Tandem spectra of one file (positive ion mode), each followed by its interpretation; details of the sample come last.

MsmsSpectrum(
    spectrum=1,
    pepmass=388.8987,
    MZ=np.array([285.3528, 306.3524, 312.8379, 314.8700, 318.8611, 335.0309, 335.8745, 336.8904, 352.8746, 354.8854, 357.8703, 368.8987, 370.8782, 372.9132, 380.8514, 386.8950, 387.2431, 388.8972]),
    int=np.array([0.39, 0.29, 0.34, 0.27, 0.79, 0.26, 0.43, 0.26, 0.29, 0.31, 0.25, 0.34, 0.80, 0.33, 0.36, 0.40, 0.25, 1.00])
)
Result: Mass differences fit 2 H2O to 352.8746. Formula: undetermined. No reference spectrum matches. Observed at 2.4 min.

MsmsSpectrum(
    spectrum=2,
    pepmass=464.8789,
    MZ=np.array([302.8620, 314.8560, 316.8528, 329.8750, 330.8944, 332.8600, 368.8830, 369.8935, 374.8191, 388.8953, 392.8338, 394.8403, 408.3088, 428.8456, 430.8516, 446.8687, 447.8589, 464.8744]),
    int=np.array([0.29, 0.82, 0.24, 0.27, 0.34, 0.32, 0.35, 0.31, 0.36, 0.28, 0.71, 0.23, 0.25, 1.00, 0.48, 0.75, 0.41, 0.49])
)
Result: Mass differences fit H2O to 446.8687. Formula: undetermined. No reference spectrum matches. Observed at 2.4 min.

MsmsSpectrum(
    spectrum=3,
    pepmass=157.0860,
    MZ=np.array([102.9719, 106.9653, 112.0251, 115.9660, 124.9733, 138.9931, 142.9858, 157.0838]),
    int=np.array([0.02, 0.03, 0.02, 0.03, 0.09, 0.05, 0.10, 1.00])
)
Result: Reads as inorganic or metal-containing ion. A better scan would help confirm this. Estimated probability 0.65. Observed at 2.5 min.

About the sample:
Source: Homo sapiens
MS platform: maXis
Sample: material: facial skin swab; clinical group: healthy; extract: ethanol-water 1:1; method: C18 reverse phase, ESI positive, maXis
Dataset: Shiseido skin samples
